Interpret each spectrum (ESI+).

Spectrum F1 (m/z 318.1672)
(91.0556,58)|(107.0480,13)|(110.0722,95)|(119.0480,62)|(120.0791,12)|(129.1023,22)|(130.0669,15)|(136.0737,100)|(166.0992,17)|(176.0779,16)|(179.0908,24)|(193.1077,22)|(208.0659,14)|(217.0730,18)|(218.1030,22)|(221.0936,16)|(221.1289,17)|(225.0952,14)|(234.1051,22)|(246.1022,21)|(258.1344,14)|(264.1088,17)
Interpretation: Candidate ion formulas, none certain: C13H24N3O6+ (score 0.12, explains 92%). Retention time: 3.3 min.

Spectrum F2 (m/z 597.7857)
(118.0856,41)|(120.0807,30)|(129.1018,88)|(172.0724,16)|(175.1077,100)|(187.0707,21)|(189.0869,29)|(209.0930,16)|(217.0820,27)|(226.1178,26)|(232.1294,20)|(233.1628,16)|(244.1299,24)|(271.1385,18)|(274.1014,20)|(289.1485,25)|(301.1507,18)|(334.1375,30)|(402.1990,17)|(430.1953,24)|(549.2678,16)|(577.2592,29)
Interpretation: Fragments with one fitting formula: 118.0856 C5H12NO2+. Retention time: 3.1 min.

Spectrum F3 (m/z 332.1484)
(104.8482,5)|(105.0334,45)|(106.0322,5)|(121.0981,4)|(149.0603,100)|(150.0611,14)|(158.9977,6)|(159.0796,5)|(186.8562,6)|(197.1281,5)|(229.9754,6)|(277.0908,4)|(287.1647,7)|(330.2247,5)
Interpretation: [M+NH4]+ of C18H18O5; best candidate, uncertain: Diethylene glycol dibenzoate, O=C(OCCOCCOC(=O)c1ccccc1)c1ccccc1. Retention time: 2.0 min.
Structure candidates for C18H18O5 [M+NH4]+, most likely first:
Diethylene glycol dibenzoate, O=C(OCCOCCOC(=O)c1ccccc1)c1ccccc1 0.55
not listed 0.45
Peaks:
m/z 159.0796 C11H11O+
m/z 149.0603 C9H9O2+
m/z 105.0334 C7H5O+

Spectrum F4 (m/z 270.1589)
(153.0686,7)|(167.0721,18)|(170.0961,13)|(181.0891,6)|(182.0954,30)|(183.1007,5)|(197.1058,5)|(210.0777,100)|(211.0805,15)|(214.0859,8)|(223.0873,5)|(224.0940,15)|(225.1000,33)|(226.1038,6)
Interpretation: Likely formula C16H19N3O ([M+H]+, ion C16H20N3O+). Retention time: 3.4 min.
Peaks:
m/z 225.1000 C14H13N2O+ loss of C2H7N
m/z 197.1058 C13H13N2+ loss of C3H7NO
m/z 182.0954 C13H12N+ loss of C3H8N2O
m/z 170.0961 C12H12N+
m/z 153.0686 C12H9+

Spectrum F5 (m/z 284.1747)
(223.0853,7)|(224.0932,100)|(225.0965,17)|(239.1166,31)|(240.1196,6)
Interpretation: Likely Atglistatin, CN(C)C(=O)Nc1cccc(-c2ccc(N(C)C)cc2)c1 (C17H21N3O, [M+H]+). Likely class: Benzene and substituted derivatives. Retention time: 3.6 min.
Structure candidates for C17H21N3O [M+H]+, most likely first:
Atglistatin, CN(C)C(=O)Nc1cccc(-c2ccc(N(C)C)cc2)c1 0.85
3-[4-[4-(dimethylamino)phenyl]phenyl]-1,1-dimethylurea, CN(C)C(=O)Nc1ccc(-c2ccc(N(C)C)cc2)cc1 0.03
not listed 0.12
Peaks:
m/z 239.1166 C15H15N2O+ loss of C2H7N

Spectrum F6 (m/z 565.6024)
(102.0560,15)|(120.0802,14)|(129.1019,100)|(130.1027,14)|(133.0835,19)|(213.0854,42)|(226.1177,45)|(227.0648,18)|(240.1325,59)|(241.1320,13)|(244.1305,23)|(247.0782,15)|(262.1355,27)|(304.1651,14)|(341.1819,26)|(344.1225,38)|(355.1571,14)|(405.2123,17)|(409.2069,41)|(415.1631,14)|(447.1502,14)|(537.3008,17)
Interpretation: Fragments with one fitting formula: 102.0560 C4H8NO2+. Retention time: 3.3 min.

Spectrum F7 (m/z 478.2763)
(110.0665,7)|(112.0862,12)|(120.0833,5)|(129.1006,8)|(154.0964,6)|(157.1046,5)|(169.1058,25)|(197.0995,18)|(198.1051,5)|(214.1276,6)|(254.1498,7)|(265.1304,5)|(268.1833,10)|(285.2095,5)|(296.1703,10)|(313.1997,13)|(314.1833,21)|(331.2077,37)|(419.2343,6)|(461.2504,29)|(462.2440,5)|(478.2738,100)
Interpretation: Likely formula C22H35N7O5 ([M+H]+, ion C22H36N7O5+). Retention time: 2.6 min.
Structure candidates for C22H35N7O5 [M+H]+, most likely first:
CC(C)C(NC(=O)CNC(=O)C(N)CCCNC(=N)N)C(=O)NC(Cc1ccccc1)C(=O)O (in silico) 0.17
not listed 0.83
Peaks:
m/z 478.2738 C22H36N7O5+ precursor
m/z 462.2440 C21H32N7O5+ loss of CH4
m/z 461.2504 C22H33N6O5+ loss of NH3
m/z 419.2343 C21H31N4O5+ loss of CH5N3
m/z 331.2077 C13H27N6O4+
m/z 268.1833 C17H22N3+
m/z 265.1304 C12H17N4O3+
m/z 254.1498 C12H20N3O3+
m/z 112.0862 C5H10N3+

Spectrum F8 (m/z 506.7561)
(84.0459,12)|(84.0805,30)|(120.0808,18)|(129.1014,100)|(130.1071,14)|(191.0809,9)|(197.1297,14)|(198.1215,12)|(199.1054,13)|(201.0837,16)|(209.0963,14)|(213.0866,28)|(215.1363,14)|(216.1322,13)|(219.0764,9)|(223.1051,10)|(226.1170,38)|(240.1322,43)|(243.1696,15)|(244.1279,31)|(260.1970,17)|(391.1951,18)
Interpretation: Fragments with one fitting formula: 84.0805 C5H10N+, 84.0459 C4H6NO+. Possible markers: 84.0805 (lysine or pipecolate immonium). Retention time: 3.5 min.

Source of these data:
Source: Mus musculus
Acquired on: impact
Study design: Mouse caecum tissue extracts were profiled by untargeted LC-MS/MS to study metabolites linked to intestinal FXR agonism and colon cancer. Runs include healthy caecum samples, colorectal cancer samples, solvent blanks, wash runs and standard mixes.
This injection: extract: methanol-water (1:1); method: C18 RP-UHPLC, Bruker Maxis Impact, positive ESI; health: colorectal cancer; material: caecum tissue
Title: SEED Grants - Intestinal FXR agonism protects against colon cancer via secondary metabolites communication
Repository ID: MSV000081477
